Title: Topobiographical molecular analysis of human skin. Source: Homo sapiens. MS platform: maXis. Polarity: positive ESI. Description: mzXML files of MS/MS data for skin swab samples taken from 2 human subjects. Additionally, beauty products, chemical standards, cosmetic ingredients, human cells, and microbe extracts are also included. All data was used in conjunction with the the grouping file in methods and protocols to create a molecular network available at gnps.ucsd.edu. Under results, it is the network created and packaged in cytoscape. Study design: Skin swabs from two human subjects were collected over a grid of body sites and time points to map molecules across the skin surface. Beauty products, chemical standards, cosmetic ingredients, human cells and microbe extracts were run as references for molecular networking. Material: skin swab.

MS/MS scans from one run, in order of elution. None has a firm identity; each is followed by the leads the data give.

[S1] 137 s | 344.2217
HIGH (33-100%): m/z 105.034 [C7H5O+]	163.076 [C10H11O2+]	327.199
MID (8-33%): m/z 133.088	164.078	209.079
LOW (0-8%): m/z 106.034	107.049 [C7H7O+]	127.038 [C6H7O3+]	137.056	149.094 [C10H13O+]	169.049	170.053	177.113	178.002	179.102	192.981	195.119	211.013	219.100 [C13H15O3+]	221.138	239.150	253.053	283.093	283.169 [C19H23O2+ (loss of C2H7NO)]	293.173	328.203	341.212
Assignment: Tentative composition C21H30NO3+. Confidence 0.57.

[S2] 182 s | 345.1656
HIGH (33-100%): m/z 105.033 [C7H5O+]	163.075 [C10H11O2+]	177.090 [C11H13O2+]
MID (8-33%): m/z 97.063 [C6H9O+]	122.038	137.059 [C8H9O2+]	151.074 [C9H11O2+]	164.079	181.047 [C9H9O4+]	195.102 [C11H15O3+]	221.116 [C13H17O3+]
LOW (0-8%): m/z 91.058	103.057	127.107	128.053	131.048 [C9H7O+]	154.095	161.061	162.072	185.117 [C10H17O3+]	199.057 [C9H11O5+]	227.057	290.083	291.093	293.173	299.115	305.097	311.191
Assignment: Tentative composition C20H25O5+. This scan alone may not settle the call. Confidence 0.82.
Candidates for C20H24O5 [M+H]+, with the chance of each: 1-[1-(phenoxymethoxy)propan-2-yloxy]propan-2-yl benzoate, CC(COCOc1ccccc1)OCC(C)OC(=O)c1ccccc1: 14% | something else: 86%

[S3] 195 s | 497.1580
HIGH (33-100%): m/z 151.039 [C8H7O3+]
MID (8-33%): m/z 125.059 [C7H9O2+]	152.042	153.052 [C8H9O3+]	154.061	169.048 [C8H9O4+]	185.080 [C9H13O4+]	275.091 [C15H15O5+]	295.079 [C14H15O7+]	313.090 [C14H17O8+]
LOW (0-8%): m/z 108.020	110.035	121.064	127.042	139.038 [C7H7O3+]	186.088	191.033	233.075	253.074	271.093 [C16H15O4+]	279.138 [C19H19O2+]	296.085	297.151	298.152	314.096	316.159	327.123	495.264
Assignment: Tentatively COc1cc(C(=O)OCC2OC(Oc3cc(OC)c(OC)c(OC)c3)C(O)C(O)C2O)ccc1O or a related isomer (C23H28O12, [M+H]+). Confidence 0.52.
Candidates for C23H28O12 [M+H]+, with the chance of each: COc1cc(C(=O)OCC2OC(Oc3cc(OC)c(OC)c(OC)c3)C(O)C(O)C2O)ccc1O: 35% | something else: 65%

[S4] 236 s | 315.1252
HIGH (33-100%): m/z 105.032 [C7H5O+]	149.059 [C9H9O2+]	212.200
MID (8-33%): m/z 150.062	195.144
LOW (0-8%): m/z 97.065 [C6H9O+]	121.062	121.097	149.026	173.087	178.074	189.093	192.085	197.012	213.200	219.136	230.133	239.932	242.095	264.140	265.078	268.129	271.185	271.280	296.101	299.291	313.188	313.295
Assignment: Tentatively Diethylene glycol dibenzoate, O=C(OCCOCCOC(=O)c1ccccc1)c1ccccc1 (C18H18O5, [M+H]+). Confidence 0.60.
Candidates for C18H18O5 [M+H]+, with the chance of each: Diethylene glycol dibenzoate, O=C(OCCOCCOC(=O)c1ccccc1)c1ccccc1: 60% | something else: 40%

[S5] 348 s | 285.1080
HIGH (33-100%): m/z 163.075 [C10H11O2+]
MID (8-33%): m/z 105.033 [C7H5O+]	164.079
LOW (0-8%): m/z 98.985	106.035	137.096	149.055	149.133	162.937	163.883	180.101	210.046	215.055	215.180	217.193	219.207	233.031	233.190	238.069	239.079	251.197	265.149	267.176	268.058	268.217	269.216	270.096	271.224
Assignment: Tentatively CC(COC(=O)c1ccccc1)OC(=O)c1ccccc1 (C17H16O4, [M+H]+). Confidence 0.64.
Candidates for C17H16O4 [M+H]+, with the chance of each: CC(COC(=O)c1ccccc1)OC(=O)c1ccccc1: 64% | 3-benzoyloxypropyl benzoate, O=C(OCCCOC(=O)c1ccccc1)c1ccccc1: 14% | something else: 22%

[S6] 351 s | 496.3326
HIGH (33-100%): m/z 496.339 [C24H51NO7P+ (precursor)]
MID (8-33%): m/z 104.106 [C5H14NO+]	125.000 [C2H6O4P+]	184.073
LOW (0-8%): m/z 86.096 [C5H12N+]	99.050	105.075	105.110	167.062	178.098	185.079	188.110	193.161	199.127	205.159 [C14H21O+]	227.124 [C12H19O4+]	292.139	313.158	449.338	460.109	461.723	474.758	475.334	478.326 [C24H49NO6P+ (loss of H2O)]	479.335	487.867	492.597	493.346
Assignment: Tentative composition C24H51NO7P+. Confidence 0.51.

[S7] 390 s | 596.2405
HIGH (33-100%): m/z 105.033 [C7H5O+]	149.059 [C9H9O2+]	163.075 [C10H11O2+]	341.101 [C19H17O6+]
MID (8-33%): m/z 164.078	193.085 [C11H13O3+]	221.116 [C13H17O3+]	342.103	369.130 [C21H21O6+]	399.144 [C22H23O7+]
LOW (0-8%): m/z 106.037	149.024	150.062	165.082	194.089	222.122	370.137	400.149	413.163	579.223	596.246 [C32H38NO10+ (precursor)]
Assignment: Likely formula C32H34O10 ([M+NH4]+, ion C32H38NO10+). Confidence 0.87.

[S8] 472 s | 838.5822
HIGH (33-100%): m/z 838.594
MID (8-33%): m/z 272.197	303.225	365.133	523.358	524.359	834.636	835.637	836.565
LOW (0-8%): m/z 109.099	114.103	115.073 [C6H11O2+]	117.090 [C6H13O2+]	225.136	269.707	273.264	289.239	299.919	309.195	321.245	328.202	475.308	495.356	511.403	513.356 [C25H53O10+]	647.439	807.605	835.547
Assignment: Tentative composition C41H85NNaO14+. This ion alone may not settle the call. Confidence 0.61.
